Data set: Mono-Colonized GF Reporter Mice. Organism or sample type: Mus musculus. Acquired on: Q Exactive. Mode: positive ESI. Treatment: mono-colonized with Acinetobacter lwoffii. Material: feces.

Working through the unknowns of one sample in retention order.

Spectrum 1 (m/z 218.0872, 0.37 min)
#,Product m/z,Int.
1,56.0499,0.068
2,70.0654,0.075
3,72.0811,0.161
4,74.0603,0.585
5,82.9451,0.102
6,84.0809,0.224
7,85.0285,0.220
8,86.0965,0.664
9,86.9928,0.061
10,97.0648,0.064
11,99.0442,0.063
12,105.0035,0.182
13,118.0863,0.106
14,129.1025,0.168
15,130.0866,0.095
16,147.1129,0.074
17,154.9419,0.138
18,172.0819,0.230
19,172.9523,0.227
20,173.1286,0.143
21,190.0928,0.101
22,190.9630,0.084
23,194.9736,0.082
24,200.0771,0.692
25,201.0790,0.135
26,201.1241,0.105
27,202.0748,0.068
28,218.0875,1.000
Neutral losses: H2O to 200.0771, CO to 190.0928, CH2O2 to 172.0819. Low-mass fragments fit 147.1129 C6H15N2O2+.

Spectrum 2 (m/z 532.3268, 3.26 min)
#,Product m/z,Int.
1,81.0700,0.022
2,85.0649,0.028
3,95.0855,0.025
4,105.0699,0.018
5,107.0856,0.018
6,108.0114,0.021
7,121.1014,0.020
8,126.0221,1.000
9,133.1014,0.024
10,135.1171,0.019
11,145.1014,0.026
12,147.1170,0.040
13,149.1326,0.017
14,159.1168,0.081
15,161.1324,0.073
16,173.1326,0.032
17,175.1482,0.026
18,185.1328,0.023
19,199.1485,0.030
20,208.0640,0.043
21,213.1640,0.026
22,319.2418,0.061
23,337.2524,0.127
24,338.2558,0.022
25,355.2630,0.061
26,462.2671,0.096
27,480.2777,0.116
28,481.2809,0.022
Low-mass fragments fit 161.1324 C12H17+, 159.1168 C12H15+.

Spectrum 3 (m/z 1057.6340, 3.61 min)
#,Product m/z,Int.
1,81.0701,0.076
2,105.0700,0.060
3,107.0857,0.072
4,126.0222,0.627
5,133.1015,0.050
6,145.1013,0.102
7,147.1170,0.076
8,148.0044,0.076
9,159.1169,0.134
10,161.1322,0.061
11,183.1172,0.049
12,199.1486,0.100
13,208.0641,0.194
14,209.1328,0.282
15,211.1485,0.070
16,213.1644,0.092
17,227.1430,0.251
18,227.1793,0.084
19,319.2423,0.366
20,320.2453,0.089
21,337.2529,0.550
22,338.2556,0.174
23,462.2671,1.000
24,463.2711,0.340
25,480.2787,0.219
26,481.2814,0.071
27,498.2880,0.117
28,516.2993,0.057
Low-mass fragments fit 161.1322 C12H17+, 159.1169 C12H15+, 147.1170 C11H15+, 145.1013 C11H13+, 107.0857 C8H11+, 105.0700 C8H9+, 81.0701 C6H9+.

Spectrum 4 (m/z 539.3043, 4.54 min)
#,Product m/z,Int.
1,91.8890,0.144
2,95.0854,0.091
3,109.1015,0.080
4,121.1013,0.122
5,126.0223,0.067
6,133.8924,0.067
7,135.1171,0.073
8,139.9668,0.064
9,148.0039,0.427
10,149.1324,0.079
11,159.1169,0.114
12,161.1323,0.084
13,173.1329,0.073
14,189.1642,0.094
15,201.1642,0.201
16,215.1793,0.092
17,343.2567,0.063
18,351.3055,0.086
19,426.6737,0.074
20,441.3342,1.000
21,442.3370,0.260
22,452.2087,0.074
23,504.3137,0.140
Low-mass fragments fit 173.1329 C13H17+, 161.1323 C12H17+, 159.1169 C12H15+, 149.1324 C11H17+, 135.1171 C10H15+, 121.1013 C9H13+, 109.1015 C8H13+, 95.0854 C7H11+.
